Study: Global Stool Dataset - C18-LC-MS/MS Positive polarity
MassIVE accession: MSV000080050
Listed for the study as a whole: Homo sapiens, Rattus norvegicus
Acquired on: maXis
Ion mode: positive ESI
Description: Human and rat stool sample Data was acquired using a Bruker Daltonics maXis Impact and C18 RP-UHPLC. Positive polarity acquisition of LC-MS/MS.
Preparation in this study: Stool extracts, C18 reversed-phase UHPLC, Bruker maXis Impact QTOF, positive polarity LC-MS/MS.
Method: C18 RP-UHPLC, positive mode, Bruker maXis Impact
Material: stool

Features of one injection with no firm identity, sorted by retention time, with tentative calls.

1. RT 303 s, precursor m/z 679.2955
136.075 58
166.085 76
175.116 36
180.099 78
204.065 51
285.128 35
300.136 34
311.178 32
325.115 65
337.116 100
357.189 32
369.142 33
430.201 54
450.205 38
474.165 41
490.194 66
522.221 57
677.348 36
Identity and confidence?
Best ion formula, uncertain: C35H43N4O10+.
Candidates for C35H42N4O10 [M+H]+, with the chance of each: Hv-NCC-1, COC(=O)C1C(=O)c2c([nH]c(Cc3[nH]c(C=O)c(C)c3CCO)c2C)C1c1[nH]c(CC2NC(=O)C(C(O)CO)=C2C)c(C)c1CCC(=O)O 0.39; not listed 0.61
Peaks: 522.221 = C28H32N3O7+ (loss of C7H11NO3); 490.194 = C27H28N3O6+ (loss of C8H15NO4); 474.165 = C26H24N3O6+; 430.201 = C27H28NO4+; 337.116 = C19H17N2O4+; 325.115 = C18H17N2O4+; 204.065 = C11H10NO3+; 166.085 = C9H12NO2+; 136.075 = C8H10NO+

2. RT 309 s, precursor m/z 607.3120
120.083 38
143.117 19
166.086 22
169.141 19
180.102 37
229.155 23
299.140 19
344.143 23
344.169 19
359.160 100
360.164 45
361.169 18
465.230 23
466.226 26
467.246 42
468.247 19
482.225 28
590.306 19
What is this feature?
Best ion formula, uncertain: C33H43N4O7+. A better scan would help confirm this.
Peaks: 590.306 = C33H42N4O6+•; 482.225 = C26H32N3O6+ (loss of C7H11NO); 467.246 = C22H35N4O7+ (loss of C11H8); 466.226 = C30H30N2O3+•; 465.230 = C22H33N4O7+ (loss of C11H10); 344.169 = C16H26NO7+; 344.143 = C14H22N3O7+; 229.155 = C14H19N3+•; 180.102 = C10H14NO2+; 166.086 = C9H12NO2+; 143.117 = C7H15N2O+

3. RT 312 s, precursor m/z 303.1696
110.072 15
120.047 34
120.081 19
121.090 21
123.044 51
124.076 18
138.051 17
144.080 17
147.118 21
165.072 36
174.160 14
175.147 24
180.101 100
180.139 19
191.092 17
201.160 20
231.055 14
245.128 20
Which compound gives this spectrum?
Best ion formula, uncertain: C17H23N2O3+. A better scan would help confirm this.

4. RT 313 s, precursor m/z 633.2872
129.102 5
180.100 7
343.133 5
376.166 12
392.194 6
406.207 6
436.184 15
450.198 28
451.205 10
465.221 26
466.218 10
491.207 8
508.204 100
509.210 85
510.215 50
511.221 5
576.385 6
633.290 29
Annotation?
Best ion formula, uncertain: C34H41N4O8+.
Peaks: 633.290 = C34H41N4O8+ precursor; 511.221 = C31H31N2O5+ (loss of C3H10N2O3); 510.215 = C31H30N2O5+•; 508.204 = C27H30N3O7+ (loss of C7H11NO); 465.221 = C23H33N2O8+ (loss of C11H8N2); 451.205 = C22H31N2O8+ (loss of C12H10N2); 436.184 = C24H26N3O5+ (loss of C10H15NO3); 392.194 = C23H26N3O3+; 129.102 = C6H13N2O+

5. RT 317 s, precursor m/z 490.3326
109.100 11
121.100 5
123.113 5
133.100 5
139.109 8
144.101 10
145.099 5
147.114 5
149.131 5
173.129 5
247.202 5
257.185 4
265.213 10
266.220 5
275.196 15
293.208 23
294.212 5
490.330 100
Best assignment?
Low-mass fragments fit 133.100 C10H13+, 121.100 C9H13+.

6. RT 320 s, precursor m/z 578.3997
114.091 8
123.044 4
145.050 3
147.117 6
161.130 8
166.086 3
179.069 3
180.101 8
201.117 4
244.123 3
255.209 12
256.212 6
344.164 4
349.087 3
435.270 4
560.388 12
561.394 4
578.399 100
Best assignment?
Best ion formula, uncertain: C33H56NO7+. A better scan would help confirm this.

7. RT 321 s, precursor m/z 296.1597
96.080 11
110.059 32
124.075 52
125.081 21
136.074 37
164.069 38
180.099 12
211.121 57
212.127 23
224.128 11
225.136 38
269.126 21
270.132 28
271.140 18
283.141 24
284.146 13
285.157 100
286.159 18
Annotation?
Low-mass fragments fit 96.080 C6H10N+.

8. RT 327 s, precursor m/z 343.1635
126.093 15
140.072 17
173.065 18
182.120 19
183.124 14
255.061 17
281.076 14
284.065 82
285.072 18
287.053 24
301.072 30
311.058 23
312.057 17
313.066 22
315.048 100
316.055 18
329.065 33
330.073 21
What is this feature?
Best ion formula, uncertain: C19H23N2O4+. A better scan would help confirm this. Some main peaks are unassigned, so the spectrum may be mixed.

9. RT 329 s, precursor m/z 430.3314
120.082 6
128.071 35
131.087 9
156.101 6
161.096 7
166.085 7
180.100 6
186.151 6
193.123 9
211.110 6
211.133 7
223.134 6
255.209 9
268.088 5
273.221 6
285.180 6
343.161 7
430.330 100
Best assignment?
Composition C27H44NO3+; not identified further.

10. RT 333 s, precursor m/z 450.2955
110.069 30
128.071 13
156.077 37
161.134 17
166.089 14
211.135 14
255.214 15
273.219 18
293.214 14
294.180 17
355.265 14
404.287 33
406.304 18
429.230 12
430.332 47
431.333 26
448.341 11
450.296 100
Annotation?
Neutral losses: CO2 to 406.304, CH2O2 to 404.287.

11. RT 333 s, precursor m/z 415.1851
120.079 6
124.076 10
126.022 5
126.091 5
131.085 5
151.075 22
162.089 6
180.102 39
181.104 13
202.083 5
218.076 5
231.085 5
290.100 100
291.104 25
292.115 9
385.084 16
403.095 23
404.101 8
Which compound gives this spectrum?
Low-mass fragments fit 126.091 C7H12NO+, 124.076 C7H10NO+.

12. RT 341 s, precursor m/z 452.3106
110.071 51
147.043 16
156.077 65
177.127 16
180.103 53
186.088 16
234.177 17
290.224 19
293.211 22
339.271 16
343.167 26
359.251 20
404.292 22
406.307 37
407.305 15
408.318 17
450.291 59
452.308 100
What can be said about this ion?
Best ion formula, uncertain: C24H42N3O5+.
Candidates for C24H41N3O5 [M+H]+, with the chance of each: O=C(O)CCCCCCCCCCCCCCCCC(=O)NC(Cc1cnc[nH]1)C(=O)O (in silico) 0.11; not listed 0.89
Peaks: 452.308 = C24H42N3O5+ precursor; 408.318 = C23H42N3O3+ (loss of CO2); 406.307 = C23H40N3O3+ (loss of CH2O2); 404.292 = C23H38N3O3+ (loss of CH4O2); 359.251 = C18H35N2O5+ (loss of C6H7N); 293.211 = C18H29O3+ (loss of C6H13N3O2); 290.224 = C19H30O2+•; 177.127 = C12H17O+; 156.077 = C6H10N3O2+; 147.043 = C9H7O2+; 110.071 = C5H8N3+

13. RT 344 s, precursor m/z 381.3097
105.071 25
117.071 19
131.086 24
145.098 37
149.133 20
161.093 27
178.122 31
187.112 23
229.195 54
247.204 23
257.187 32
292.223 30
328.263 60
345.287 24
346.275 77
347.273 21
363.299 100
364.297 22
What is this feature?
Best ion formula, uncertain: C22H41N2O3+.
Peaks: 363.299 = C22H39N2O2+ (loss of H2O); 346.275 = C22H36NO2+ (loss of H2O + NH3); 345.287 = C22H37N2O+ (loss of 2 H2O); 328.263 = C22H34NO+ (loss of 2 H2O + NH3); 247.204 = C17H27O+ (loss of C5H14N2O2); 187.112 = C13H15O+ (loss of C9H26N2O2); 178.122 = C11H16NO+; 149.133 = C11H17+

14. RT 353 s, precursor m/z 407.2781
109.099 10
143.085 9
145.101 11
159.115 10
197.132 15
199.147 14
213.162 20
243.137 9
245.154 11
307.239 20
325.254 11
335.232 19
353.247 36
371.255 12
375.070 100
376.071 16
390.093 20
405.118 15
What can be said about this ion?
Composition C24H39O5+; not identified further. Some main peaks are unassigned, so the spectrum may be mixed.

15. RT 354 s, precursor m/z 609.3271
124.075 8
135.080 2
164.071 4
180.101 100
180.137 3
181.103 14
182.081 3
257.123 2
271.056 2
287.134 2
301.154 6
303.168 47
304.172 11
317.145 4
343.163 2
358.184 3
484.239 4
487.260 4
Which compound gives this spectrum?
Ion C33H45N4O7+, likely [M+H]+ of C33H44N4O7; structure open.
Candidates for C33H44N4O7 [M+H]+, with the chance of each: CCC1=C(C)C(Cc2[nH]c(Cc3[nH]c(CC4NC(=O)C(C)=C4CCO)c(C)c3CCC(=O)O)c(CCC(=O)O)c2C)NC1=O 0.30; CC=C1C(=O)NC(Cc2[nH]c(Cc3[nH]c(=CC4NC(=O)C(C)C4CC)c(=CO)c3CCC(=O)O)c(CCC(=O)O)c2C)C1C 0.04; CCC1C(=O)NC(Cc2[nH]c(Cc3[nH]c(C=C4NC(=O)C(C)C4CC)c(C)c3CCC(=O)O)c(CCC(=O)O)c2C)C1=CO 0.04; not listed 0.62
Peaks: 303.168 = C17H23N2O3+; 301.154 = C17H21N2O3+; 180.101 = C10H14NO2+; 124.075 = C7H10NO+

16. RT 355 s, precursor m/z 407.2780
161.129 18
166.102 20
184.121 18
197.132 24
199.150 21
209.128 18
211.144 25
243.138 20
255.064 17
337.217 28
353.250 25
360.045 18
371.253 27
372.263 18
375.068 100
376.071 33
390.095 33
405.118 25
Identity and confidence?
Composition C24H39O5+; not identified further. Some main peaks are unassigned, so the spectrum may be mixed.

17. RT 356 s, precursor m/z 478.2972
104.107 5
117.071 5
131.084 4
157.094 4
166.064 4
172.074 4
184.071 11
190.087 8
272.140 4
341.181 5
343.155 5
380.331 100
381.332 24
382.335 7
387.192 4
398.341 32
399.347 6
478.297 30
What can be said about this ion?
Best ion formula, uncertain: C27H44NO4S+.
Peaks: 478.297 = C27H44NO4S+ precursor; 398.341 = C27H44NO+ (loss of SO3); 380.331 = C27H42N+ (loss of H2O4S); 184.071 = C9H12O4+•; 172.074 = C11H10NO+; 166.064 = C12H8N+; 104.107 = C5H14NO+

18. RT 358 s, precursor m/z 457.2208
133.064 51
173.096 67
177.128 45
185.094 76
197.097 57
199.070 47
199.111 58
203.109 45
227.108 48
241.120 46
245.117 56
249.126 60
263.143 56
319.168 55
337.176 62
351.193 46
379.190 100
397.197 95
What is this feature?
Best ion formula, uncertain: C26H33O7+.
Candidates for C26H32O7 [M+H]+, with the chance of each: Berkeleydione, C=C1C2(C)CC3C(C)=C4CC(=O)OC(C)(C)C4=CCC3(C)C1(C(=O)OC)C(=O)C(C)(O)C2=O 0.18; not listed 0.82
Peaks: 397.197 = C24H29O5+ (loss of C2H4O2); 379.190 = C24H27O4+ (loss of C2H6O3); 351.193 = C23H27O3+ (loss of C3H6O4); 337.176 = C22H25O3+ (loss of C4H8O4); 319.168 = C22H23O2+ (loss of C4H10O5); 263.143 = C19H19O+ (loss of C7H14O6); 249.126 = C18H17O+; 245.117 = C15H17O3+; 241.120 = C16H17O2+; 199.111 = C14H15O+; 185.094 = C13H13O+; 173.096 = C12H13O+; 133.064 = C9H9O+

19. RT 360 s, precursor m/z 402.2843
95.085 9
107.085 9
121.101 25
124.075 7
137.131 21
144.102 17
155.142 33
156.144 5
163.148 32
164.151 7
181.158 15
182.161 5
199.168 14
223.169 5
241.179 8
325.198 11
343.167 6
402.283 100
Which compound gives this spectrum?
Ion C21H40NO6+, likely [M+H]+ of C21H39NO6; structure open.
Peaks: 402.283 = C21H40NO6+ precursor; 325.198 = C18H29O5+ (loss of C3H11NO); 241.179 = C14H25O3+ (loss of C7H15NO3); 223.169 = C14H23O2+ (loss of C7H17NO4); 199.168 = C12H23O2+; 181.158 = C12H21O+; 163.148 = C12H19+; 155.142 = C10H19O+; 144.102 = C7H14NO2+; 137.131 = C10H17+; 124.075 = C7H10NO+; 121.101 = C9H13+; 107.085 = C8H11+; 95.085 = C7H11+

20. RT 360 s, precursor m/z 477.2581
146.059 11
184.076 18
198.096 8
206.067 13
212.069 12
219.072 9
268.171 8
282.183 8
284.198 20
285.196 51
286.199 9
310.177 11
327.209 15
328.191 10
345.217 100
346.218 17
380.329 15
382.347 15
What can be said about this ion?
Best ion formula, uncertain: C25H37N2O7+.
Peaks: 345.217 = C20H29N2O3+ (loss of C5H8O4); 328.191 = C20H26NO3+ (loss of C5H11NO4); 327.209 = C13H31N2O7+ (loss of C12H6); 310.177 = C20H24NO2+ (loss of C5H13NO5); 285.196 = C18H25N2O+ (loss of C7H12O6); 284.198 = C19H26NO+ (loss of C6H11NO6); 282.183 = C19H24NO+ (loss of C6H13NO6); 212.069 = C13H10NO2+; 206.067 = C10H10N2O3+•; 198.096 = C6H16NO6+; 184.076 = C12H10NO+; 146.059 = C9H8NO+

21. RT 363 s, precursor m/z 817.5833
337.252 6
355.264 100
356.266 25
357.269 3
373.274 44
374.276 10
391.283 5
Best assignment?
Composition C48H81O10+; not identified further.

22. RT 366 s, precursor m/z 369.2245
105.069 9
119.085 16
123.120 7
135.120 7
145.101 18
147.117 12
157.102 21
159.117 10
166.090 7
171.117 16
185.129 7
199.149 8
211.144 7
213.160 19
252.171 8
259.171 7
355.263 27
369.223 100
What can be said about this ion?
Composition C18H34NaO6+; not identified further. This ion alone may not settle the call.

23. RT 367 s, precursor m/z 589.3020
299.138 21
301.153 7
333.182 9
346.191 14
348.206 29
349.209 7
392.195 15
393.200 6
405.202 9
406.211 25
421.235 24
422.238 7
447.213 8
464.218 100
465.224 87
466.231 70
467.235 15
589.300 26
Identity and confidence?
Ion C33H41N4O6+, likely [M+H]+ of C33H40N4O6; structure open.
Candidates for C33H40N4O6 [M+H]+, with the chance of each: CC=C1C(=CC2=NC(=Cc3[nH]c(CC4NC(=O)C(CC)=C4C)c(C)c3CCC(=O)O)C(CCC(=O)O)=C2C)NC(=O)C1C (in silico) 0.13; not listed 0.87
Peaks: 589.300 = C33H41N4O6+ precursor; 466.231 = C26H32N3O5+ (loss of C7H9NO); 465.224 = C28H33O6+ (loss of C5H8N4); 447.213 = C28H31O5+ (loss of C5H10N4O); 406.211 = C24H28N3O3+ (loss of C9H13NO3); 392.195 = C23H26N3O3+ (loss of C10H15NO3); 348.206 = C22H26N3O+; 346.191 = C22H24N3O+; 333.182 = C23H25O2+; 301.153 = C17H21N2O3+; 299.138 = C17H19N2O3+

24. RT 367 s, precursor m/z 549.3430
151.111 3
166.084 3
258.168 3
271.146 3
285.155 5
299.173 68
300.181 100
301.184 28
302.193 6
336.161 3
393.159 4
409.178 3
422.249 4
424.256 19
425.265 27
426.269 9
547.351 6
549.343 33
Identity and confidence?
Ion C32H45N4O4+, likely [M+H]+ of C32H44N4O4; structure open. Class: Tetrapyrroles and derivatives. A better scan would help confirm this.
Peaks: 549.343 = C32H45N4O4+ precursor; 425.265 = C27H37O4+ (loss of C5H8N4); 424.256 = C25H34N3O3+ (loss of C7H11NO); 300.181 = C18H24N2O2+•; 299.173 = C18H23N2O2+; 285.155 = C12H21N4O4+

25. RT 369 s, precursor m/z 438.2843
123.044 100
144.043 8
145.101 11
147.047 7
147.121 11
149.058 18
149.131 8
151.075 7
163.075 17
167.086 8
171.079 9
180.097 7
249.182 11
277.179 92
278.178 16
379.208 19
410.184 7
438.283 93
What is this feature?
Best ion formula, uncertain: C24H40NO6+.
Peaks: 438.283 = C24H40NO6+ precursor; 379.208 = C21H31O6+ (loss of C3H9N); 277.179 = C17H25O3+ (loss of C7H15NO3); 171.079 = C12H11O+; 167.086 = C13H11+; 163.075 = C10H11O2+; 151.075 = C9H11O2+; 149.131 = C11H17+; 145.101 = C11H13+; 144.043 = C9H6NO+; 123.044 = C7H7O2+
